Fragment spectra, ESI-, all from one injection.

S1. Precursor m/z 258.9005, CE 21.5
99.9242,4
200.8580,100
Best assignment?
Reads as inorganic or metal-containing ion. A better scan would help confirm this. Estimated probability 0.78. RT 496 s.

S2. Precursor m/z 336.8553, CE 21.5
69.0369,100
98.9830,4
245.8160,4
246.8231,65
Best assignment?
Reads as inorganic or metal-containing ion. A better scan would help confirm this. Estimated probability 0.78. RT 496 s.

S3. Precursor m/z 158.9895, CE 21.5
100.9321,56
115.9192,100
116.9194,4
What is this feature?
Reads as inorganic or metal-containing ion. Estimated probability 0.80. The spectrum may be mixed. RT 496 s.

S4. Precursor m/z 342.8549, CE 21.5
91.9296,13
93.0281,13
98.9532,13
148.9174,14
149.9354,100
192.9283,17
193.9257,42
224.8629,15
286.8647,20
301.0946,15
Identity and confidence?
Reads as inorganic or metal-containing ion. Estimated probability 0.80. RT 497 s.

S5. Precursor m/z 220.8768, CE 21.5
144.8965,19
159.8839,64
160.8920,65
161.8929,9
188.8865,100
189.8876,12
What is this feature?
Reads as inorganic or metal-containing ion. Estimated probability 0.80. RT 501 s.

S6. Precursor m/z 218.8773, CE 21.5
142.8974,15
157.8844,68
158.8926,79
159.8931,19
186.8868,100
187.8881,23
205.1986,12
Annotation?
Reads as inorganic or metal-containing ion. Estimated probability 0.80. RT 498 s.

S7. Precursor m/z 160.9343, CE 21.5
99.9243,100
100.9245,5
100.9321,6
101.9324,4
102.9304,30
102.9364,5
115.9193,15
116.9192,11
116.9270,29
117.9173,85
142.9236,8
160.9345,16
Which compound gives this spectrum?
Reads as inorganic or metal-containing ion. Estimated probability 0.80. The spectrum may be mixed. RT 495 s.

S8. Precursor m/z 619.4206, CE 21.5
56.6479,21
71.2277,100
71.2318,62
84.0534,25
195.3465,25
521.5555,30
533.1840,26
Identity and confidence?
Ion formula probably C36H59O8-. A better scan would help confirm this. Much of the strong signal is not assigned to this ion. RT 499 s.

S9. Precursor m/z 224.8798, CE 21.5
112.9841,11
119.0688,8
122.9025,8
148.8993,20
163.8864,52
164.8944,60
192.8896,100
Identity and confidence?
Reads as inorganic or metal-containing ion. Estimated probability 0.80. RT 498 s.

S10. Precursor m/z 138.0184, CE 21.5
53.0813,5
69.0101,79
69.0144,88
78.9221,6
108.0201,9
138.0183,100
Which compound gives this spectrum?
Reads as inorganic or metal-containing ion. A better scan would help confirm this. Estimated probability 0.78. RT 499 s.

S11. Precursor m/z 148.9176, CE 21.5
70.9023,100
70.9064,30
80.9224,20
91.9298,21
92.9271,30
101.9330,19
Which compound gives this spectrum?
Reads as inorganic or metal-containing ion. Estimated probability 0.80. RT 498 s.

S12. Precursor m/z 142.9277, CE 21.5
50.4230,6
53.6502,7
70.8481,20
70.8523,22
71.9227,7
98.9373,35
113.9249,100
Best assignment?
Reads as inorganic or metal-containing ion. A better scan would help confirm this. Estimated probability 0.78. RT 497 s.

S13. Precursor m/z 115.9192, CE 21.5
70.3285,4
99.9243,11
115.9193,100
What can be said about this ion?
Reads as inorganic or metal-containing ion. A better scan would help confirm this. Estimated probability 0.78. RT 501 s.

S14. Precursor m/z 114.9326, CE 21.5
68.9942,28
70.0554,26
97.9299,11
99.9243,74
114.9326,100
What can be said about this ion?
Reads as inorganic or metal-containing ion. A better scan would help confirm this. Estimated probability 0.78. RT 499 s.

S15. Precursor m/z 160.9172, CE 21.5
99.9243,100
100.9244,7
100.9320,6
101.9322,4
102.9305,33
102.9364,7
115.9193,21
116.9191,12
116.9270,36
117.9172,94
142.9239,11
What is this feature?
Reads as inorganic or metal-containing ion. Estimated probability 0.80. The spectrum may be mixed. RT 494 s.

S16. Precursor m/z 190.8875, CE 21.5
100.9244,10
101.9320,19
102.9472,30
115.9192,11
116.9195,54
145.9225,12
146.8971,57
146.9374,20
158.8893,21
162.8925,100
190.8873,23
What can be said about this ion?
Reads as inorganic or metal-containing ion. Estimated probability 0.80. The spectrum may be mixed. RT 498 s.

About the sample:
Organism: Solanum lycopersicum
Instrument: Thermo Q Exactive Plus Orbitrap
Preparation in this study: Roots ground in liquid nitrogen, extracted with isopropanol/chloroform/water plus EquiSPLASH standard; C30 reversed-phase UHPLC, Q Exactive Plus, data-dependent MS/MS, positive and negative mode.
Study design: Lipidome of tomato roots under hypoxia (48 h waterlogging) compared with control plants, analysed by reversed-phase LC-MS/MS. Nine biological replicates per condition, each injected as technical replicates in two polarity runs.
Sample: strain: Moneymaker; extract: isopropanol/chloroform/methanol lipid extraction; method: C30 reversed phase, negative mode; material: roots; treatment: control (no waterlogging)
Title: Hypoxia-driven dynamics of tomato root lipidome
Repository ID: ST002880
